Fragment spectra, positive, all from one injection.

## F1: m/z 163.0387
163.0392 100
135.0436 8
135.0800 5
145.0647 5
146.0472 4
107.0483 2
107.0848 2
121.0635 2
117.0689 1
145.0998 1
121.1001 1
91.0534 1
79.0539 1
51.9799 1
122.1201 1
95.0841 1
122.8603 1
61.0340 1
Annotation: Precursor loses CO to 135.0436. Fragments with one fitting formula: 107.0483 C7H7O+, 91.0534 C7H7+. No confident formula. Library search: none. tR 0.0 min.

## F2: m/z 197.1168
197.1169 100 C11H17O3+ precursor
179.1060 63 C11H15O2+ (H2O lost)
151.0753 23 C9H11O2+ (C2H6O lost)
137.0961 19 C9H13O+ (C2H4O2 lost)
137.0597 18 C8H9O2+ (C3H8O lost)
107.0851 15 C8H11+ (C3H6O3 lost)
135.1167 14 C10H15+ (CH2O3 lost)
109.0647 14 C7H9O+ (C4H8O2 lost)
179.0333 13
151.0390 12
161.0956 12 C11H13O+ (2 H2O lost)
169.0642 10
165.0544 7
133.0639 7 C9H9O+ (C2H8O2 lost)
105.0699 7 C8H9+ (C3H8O3 lost)
133.1012 7 C10H13+ (CH2O2 + H2O lost)
135.0642 7
147.0365 6
101.0294 6
179.0698 6
67.0235 6
55.9648 6
Annotation: [M+H]+ of C11H16O3; a weak lead is Loliolide, CC1(C)CC(O)CC2(C)OC(=O)C=C12 or something close to it. tR 0.1 min.
Structure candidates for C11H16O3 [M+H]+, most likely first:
0.23 Loliolide, CC1(C)CC(O)CC2(C)OC(=O)C=C12
0.77 none of these

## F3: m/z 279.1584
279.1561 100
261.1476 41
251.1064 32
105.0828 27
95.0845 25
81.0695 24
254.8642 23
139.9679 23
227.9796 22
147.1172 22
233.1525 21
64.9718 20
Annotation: Composition C16H23O4+; not identified further. tR 0.2 min.

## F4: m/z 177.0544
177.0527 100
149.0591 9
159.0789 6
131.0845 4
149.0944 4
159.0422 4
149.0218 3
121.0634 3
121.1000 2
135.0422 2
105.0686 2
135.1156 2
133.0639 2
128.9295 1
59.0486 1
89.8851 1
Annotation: Precursor loses CO to 149.0591, CO2 to 133.0639. Fragments with one fitting formula: 133.0639 C9H9O+. No confident formula. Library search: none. tR 0.3 min.

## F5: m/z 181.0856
181.0848 100 C10H13O3+ precursor
135.0800 17 C9H11O+ (CH2O2 lost)
163.0749 13 C10H11O2+ (H2O lost)
163.1108 11
153.0900 11 C9H13O2+ (CO lost)
139.0743 10 C8H11O2+ (C2H2O lost)
121.0646 10 C8H9O+ (C2H4O2 lost)
153.0532 10 C8H9O3+ (C2H4 lost)
135.1163 7
163.0378 6
111.0797 6 C7H11O+ (C3H2O2 lost)
121.1005 6
111.0431 4 C6H7O2+ (C4H6O lost)
139.0384 4 C7H7O3+ (C3H6 lost)
107.0847 4 C8H11+ (C2H2O3 lost)
125.0590 4 C7H9O2+ (C3H4O lost)
135.0428 3 C8H7O2+ (C2H6O lost)
93.0697 3 C7H9+ (C3H4O3 lost)
77.8726 3
78.1035 3
149.1508 3
66.0657 2
Annotation: Ion C10H13O3+, likely [M+H]+ of C10H12O3; structure open. tR 0.3 min.
Structure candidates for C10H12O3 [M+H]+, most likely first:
0.11 COc1ccc(CCC(=O)O)cc1
0.89 none of these

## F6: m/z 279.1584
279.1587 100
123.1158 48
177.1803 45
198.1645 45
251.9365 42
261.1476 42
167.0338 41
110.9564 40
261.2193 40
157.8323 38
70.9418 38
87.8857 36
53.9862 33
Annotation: Tentative composition C16H23O4+. tR 0.4 min.

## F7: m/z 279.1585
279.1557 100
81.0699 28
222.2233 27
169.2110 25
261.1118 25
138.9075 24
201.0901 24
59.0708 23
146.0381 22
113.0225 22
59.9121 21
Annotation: Tentative composition C16H23O4+. tR 0.4 min.

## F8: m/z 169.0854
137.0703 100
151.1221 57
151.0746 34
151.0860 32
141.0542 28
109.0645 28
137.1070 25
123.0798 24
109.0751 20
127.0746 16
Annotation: Tentative composition C9H13O3+. tR 0.6 min.

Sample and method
Source given for the study: environmental samples
Mass spectrometer: LTQ Orbitrap Elite
Study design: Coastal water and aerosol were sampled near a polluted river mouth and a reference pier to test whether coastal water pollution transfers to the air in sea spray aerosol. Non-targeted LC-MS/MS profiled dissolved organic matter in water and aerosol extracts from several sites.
Latitude and longitude as deposited: 32.58 N, 117.13 W
Method: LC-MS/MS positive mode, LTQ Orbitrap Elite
Material: aerosol
Setting: coastal air
Site: Imperial Beach
Data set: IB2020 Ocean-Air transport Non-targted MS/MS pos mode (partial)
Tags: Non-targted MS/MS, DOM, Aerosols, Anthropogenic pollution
